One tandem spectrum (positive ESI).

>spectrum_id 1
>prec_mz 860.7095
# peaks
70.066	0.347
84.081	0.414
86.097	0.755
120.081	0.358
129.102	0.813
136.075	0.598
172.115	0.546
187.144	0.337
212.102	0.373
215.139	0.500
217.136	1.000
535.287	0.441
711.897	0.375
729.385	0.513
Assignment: By mass alone: 86.097 C5H12N+, 84.081 C5H10N+, 70.066 C4H8N+. No confident formula. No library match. It comes off at 252 s.

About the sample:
Sample origin: Homo sapiens
Acquired on: maXis
Study design: Saliva from ten healthy volunteers was collected at nine time points over a day, with some time points taken before and after tooth brushing. The study profiles saliva metabolite variation over time and with brushing.
Time: time point 7
Material: saliva
Extract: methanol
Study: SEED - Saliva Metabolomics
